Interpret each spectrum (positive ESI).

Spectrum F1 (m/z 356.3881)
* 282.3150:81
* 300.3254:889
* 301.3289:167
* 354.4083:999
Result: Best ion formula, uncertain: C23H50NO+. Possibly formed in the source. Elutes at 663 s.

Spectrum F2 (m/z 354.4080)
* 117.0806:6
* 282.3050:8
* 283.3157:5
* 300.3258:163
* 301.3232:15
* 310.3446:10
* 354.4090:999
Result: Best ion formula, uncertain: C24H52N+. This scan alone may not settle the call. Elutes at 670 s.

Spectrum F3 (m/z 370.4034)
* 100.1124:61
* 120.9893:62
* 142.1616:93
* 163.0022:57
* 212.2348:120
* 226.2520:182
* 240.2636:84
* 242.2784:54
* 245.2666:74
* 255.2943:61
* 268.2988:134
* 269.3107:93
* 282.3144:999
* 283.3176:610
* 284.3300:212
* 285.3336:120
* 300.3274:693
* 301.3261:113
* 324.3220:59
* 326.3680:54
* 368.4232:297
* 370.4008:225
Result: Best ion formula, uncertain: C24H52NO+. This scan alone may not settle the call. Elutes at 683 s.

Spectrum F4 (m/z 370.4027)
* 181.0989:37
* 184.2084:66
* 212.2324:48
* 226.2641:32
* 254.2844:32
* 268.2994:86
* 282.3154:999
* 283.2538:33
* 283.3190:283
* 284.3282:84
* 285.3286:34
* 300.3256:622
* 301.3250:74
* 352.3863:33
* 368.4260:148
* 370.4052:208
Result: Best ion formula, uncertain: C24H52NO+. This scan alone may not settle the call. Elutes at 684 s.

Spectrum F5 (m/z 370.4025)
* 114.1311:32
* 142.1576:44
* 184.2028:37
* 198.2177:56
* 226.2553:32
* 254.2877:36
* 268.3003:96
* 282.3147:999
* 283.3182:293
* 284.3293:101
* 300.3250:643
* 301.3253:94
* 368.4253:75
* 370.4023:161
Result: Best ion formula, uncertain: C24H52NO+. This scan alone may not settle the call. Elutes at 685 s.

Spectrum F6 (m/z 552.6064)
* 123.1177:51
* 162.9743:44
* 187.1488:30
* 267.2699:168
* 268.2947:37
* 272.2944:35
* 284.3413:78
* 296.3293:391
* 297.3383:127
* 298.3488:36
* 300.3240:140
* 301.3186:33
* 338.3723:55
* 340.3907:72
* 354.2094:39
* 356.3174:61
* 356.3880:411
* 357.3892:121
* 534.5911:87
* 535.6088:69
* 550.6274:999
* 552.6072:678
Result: Best ion formula, uncertain: C37H78NO+. Elutes at 691 s.

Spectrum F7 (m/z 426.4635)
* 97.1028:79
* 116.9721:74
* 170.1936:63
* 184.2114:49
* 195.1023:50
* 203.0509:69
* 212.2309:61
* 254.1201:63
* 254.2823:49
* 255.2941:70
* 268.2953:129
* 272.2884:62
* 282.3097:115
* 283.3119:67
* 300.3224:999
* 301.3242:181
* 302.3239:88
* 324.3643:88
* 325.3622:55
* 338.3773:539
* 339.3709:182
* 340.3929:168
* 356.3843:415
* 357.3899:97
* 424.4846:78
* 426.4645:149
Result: Best ion formula, uncertain: C28H60NO+. This scan alone may not settle the call. Much of the strong signal is not assigned to this ion. Elutes at 703 s.

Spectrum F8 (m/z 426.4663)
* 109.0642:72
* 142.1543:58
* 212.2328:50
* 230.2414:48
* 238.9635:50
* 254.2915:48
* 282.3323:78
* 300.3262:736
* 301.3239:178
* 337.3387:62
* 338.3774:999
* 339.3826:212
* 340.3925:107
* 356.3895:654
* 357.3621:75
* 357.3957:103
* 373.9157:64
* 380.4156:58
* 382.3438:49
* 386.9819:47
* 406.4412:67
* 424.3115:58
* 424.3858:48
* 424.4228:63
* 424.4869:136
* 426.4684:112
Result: Best ion formula, uncertain: C28H60NO+. This scan alone may not settle the call. Elutes at 706 s.

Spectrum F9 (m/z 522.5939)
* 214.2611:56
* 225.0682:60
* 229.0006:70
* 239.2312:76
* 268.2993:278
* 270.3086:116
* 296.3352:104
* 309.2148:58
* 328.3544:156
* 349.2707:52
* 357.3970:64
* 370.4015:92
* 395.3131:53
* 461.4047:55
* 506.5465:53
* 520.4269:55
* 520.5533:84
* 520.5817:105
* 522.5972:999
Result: Best ion formula, uncertain: C36H76N+. This scan alone may not settle the call. Elutes at 709 s.

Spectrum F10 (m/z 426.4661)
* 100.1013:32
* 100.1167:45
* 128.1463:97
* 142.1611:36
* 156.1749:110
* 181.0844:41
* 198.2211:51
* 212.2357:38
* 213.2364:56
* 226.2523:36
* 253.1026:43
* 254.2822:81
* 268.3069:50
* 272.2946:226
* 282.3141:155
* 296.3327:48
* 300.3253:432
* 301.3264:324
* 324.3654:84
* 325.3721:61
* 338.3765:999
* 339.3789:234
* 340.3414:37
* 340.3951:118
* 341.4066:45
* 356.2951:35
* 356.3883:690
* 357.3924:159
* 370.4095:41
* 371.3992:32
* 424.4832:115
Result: Best ion formula, uncertain: C28H60NO+. This scan alone may not settle the call. Elutes at 712 s.

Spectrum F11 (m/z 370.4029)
* 149.0108:44
* 156.1812:50
* 167.9889:49
* 170.1939:40
* 184.2143:76
* 212.2451:49
* 226.2536:86 [C15H32N+ loss of C9H20O]
* 240.2691:111 [C16H34N+ loss of C8H18O]
* 254.2826:68
* 256.2967:36
* 268.2849:72
* 282.3158:999 [C19H40N+ loss of C5H12O]
* 283.3221:190
* 284.3320:130 [C19H42N+ loss of C5H10O]
* 297.3336:54
* 298.8629:40
* 300.2487:48
* 300.3246:805
* 301.3327:84
* 310.3474:63 [C21H44N+ loss of C3H8O]
* 326.2991:42
* 339.3734:64
* 352.2058:42
* 368.4219:223
* 370.4004:169
Result: Best ion formula, uncertain: C24H52NO+. This scan alone may not settle the call. Estimated probability 0.83. Elutes at 715 s.

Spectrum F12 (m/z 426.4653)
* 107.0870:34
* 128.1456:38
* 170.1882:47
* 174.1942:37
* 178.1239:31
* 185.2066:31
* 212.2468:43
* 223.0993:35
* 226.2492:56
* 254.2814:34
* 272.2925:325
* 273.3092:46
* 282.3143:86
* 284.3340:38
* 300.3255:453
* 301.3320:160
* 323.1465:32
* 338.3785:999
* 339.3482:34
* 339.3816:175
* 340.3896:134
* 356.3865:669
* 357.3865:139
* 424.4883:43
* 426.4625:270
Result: Best ion formula, uncertain: C28H60NO+. This scan alone may not settle the call. Elutes at 716 s.

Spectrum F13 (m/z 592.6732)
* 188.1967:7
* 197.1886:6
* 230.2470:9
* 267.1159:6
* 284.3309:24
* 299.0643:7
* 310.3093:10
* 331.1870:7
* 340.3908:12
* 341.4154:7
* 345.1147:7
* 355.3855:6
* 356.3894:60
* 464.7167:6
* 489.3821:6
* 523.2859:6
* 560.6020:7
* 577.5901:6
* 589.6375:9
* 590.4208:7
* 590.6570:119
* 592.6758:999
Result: The ion is C41H86N+. This scan alone may not settle the call. Elutes at 719 s.

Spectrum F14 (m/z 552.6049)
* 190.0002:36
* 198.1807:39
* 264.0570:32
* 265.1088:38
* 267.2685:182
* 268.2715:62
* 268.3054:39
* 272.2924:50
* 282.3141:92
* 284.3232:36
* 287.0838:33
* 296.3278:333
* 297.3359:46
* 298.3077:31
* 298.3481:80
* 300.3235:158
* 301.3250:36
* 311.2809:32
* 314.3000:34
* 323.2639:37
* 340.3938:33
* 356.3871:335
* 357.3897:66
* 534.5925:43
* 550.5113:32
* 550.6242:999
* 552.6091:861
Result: Best ion formula, uncertain: C37H78NO+. Elutes at 725 s.

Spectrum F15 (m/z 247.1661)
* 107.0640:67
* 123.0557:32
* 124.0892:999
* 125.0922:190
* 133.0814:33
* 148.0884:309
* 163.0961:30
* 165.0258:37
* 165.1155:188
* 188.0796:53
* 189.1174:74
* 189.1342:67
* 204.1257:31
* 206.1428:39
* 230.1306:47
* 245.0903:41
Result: The ion is C12H19N6+. Another ion of the same compound would help confirm this. Much of the strong signal is not assigned to this ion. Elutes at 731 s.

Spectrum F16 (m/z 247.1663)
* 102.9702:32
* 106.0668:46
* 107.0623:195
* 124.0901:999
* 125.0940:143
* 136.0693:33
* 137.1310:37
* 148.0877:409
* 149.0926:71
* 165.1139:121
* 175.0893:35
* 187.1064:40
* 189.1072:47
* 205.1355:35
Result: Best ion formula, uncertain: C12H19N6+. Another ion of the same compound would help confirm this. Much of the strong signal is not assigned to this ion. Elutes at 732 s.

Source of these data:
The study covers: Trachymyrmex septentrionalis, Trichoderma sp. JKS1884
Mass spectrometer: maXis
Treatment: Trichoderma sp. JKS1884
Extract: dichloromethane:methanol 2:1
Material: ants
Time: day 0
Data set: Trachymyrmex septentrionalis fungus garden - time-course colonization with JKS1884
